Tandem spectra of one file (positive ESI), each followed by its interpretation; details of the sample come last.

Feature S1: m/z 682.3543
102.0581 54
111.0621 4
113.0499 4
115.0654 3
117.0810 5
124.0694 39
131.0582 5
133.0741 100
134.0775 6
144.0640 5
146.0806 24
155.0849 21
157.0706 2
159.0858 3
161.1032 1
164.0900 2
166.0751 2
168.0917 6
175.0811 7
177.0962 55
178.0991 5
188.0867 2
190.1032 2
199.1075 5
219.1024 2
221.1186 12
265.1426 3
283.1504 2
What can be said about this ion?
By mass alone: 155.0849 C12H11+, 146.0806 C6H12NO3+. Retention 343 s.

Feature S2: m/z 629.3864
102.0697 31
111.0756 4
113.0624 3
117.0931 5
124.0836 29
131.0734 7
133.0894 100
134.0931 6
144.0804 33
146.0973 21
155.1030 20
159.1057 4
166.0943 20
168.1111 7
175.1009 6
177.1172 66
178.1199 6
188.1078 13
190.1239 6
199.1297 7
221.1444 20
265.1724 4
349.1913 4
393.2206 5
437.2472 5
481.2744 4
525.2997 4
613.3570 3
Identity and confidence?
By mass alone: 146.0973 C10H12N+, 144.0804 C10H10N+. Retention 337 s.

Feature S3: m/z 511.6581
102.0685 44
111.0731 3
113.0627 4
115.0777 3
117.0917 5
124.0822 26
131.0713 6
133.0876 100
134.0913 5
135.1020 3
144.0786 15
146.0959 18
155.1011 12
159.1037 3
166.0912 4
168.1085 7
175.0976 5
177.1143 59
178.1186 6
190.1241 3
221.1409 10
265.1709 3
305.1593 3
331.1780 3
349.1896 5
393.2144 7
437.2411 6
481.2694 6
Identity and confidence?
By mass alone: 146.0959 C10H12N+, 117.0917 C6H13O2+. Retention 322 s.

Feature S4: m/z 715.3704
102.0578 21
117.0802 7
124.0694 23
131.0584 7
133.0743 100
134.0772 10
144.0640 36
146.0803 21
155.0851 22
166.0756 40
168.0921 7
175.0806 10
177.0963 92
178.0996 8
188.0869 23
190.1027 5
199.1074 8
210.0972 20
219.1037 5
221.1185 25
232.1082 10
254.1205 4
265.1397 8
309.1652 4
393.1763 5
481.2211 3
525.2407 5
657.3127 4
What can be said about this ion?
By mass alone: 155.0851 C12H11+, 146.0803 C6H12NO3+. Retention 346 s.

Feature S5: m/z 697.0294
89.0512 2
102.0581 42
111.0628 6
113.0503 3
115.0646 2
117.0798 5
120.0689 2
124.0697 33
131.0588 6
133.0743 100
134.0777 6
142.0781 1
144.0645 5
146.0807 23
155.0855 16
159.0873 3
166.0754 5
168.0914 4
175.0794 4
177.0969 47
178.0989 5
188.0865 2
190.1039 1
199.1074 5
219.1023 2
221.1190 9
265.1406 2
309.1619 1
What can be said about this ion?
By mass alone: 155.0855 C12H11+, 146.0807 C6H12NO3+. Retention 345 s.

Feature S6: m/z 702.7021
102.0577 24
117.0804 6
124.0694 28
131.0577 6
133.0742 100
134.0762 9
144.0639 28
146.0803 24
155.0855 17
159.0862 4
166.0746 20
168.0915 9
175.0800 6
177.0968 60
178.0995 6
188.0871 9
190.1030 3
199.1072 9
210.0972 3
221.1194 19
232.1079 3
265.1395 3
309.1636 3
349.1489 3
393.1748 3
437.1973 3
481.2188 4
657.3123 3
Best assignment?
By mass alone: 155.0855 C12H11+, 146.0803 C6H12NO3+. Retention 345 s.

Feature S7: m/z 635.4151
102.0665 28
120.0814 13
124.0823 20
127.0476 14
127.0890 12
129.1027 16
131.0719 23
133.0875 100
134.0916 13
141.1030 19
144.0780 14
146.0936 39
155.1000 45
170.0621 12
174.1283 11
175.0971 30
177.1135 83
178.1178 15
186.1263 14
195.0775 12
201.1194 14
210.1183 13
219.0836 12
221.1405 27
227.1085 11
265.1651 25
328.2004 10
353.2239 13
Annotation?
By mass alone: 174.1283 C12H16N+, 141.1030 C7H13N2O+, 129.1027 C6H13N2O+, 120.0814 C8H10N+. Retention 304 s.

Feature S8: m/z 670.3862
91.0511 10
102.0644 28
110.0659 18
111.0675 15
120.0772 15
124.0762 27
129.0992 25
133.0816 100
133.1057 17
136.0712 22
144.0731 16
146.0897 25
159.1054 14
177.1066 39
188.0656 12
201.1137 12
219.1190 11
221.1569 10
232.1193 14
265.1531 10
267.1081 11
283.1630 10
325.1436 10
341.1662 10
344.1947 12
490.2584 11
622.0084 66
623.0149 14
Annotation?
By mass alone: 124.0762 C7H10NO+. Retention 313 s.

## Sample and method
Sample origin: Homo sapiens
MS platform: maXis
Method: aqueous extract, maXis
Material: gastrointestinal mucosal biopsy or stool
Project: Human dataset
